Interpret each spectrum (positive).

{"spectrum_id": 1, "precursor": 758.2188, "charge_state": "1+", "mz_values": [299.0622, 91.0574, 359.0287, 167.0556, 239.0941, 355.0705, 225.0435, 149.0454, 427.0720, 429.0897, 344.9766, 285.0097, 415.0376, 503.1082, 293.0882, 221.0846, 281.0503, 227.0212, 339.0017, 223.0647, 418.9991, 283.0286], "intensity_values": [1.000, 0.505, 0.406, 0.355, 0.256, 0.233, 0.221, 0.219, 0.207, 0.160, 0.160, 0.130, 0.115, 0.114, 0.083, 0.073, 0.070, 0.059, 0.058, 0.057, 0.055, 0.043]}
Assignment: Likely siloxane background ion. Retention 467 s.

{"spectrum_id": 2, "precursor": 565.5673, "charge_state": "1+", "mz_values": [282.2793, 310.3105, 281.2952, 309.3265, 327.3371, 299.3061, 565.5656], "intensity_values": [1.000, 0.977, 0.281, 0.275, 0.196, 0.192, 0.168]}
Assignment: [M+H]+ of C36H72N2O2; probably N-[2-(hexadecanoylamino)ethyl]octadecanamide, CCCCCCCCCCCCCCCCCC(=O)NCCNC(=O)CCCCCCCCCCCCCCC or a near isomer. Retention 465 s.
Fragment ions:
281.2952 = C18H37N2+
282.2793 = C18H36NO+
299.3061 = C18H39N2O+
309.3265 = C20H41N2+
310.3105 = C20H40NO+
327.3371 = C20H43N2O+
565.5656 = precursor
Ranked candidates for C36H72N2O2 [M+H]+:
N-[2-(hexadecanoylamino)ethyl]octadecanamide, CCCCCCCCCCCCCCCCCC(=O)NCCNC(=O)CCCCCCCCCCCCCCC (0.73)
other (0.27)

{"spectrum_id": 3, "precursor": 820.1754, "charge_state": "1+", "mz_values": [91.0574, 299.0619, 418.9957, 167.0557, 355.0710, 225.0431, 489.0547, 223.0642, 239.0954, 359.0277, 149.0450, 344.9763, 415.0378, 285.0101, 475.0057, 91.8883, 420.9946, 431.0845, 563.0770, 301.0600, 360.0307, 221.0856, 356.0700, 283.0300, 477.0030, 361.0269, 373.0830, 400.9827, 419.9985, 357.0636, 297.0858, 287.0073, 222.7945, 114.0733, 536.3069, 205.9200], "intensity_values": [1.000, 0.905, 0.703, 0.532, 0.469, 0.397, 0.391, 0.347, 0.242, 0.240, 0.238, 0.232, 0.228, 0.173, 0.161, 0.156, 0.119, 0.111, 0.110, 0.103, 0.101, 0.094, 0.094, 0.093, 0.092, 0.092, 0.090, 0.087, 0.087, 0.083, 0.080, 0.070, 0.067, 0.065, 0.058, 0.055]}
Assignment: Likely siloxane background ion. Retention 467 s.

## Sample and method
Acquired on: Q Exactive
Study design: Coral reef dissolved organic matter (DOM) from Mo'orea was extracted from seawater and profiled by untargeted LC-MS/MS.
Method: Q Exactive LC-MS/MS, PPL extract
Run type: blank
Data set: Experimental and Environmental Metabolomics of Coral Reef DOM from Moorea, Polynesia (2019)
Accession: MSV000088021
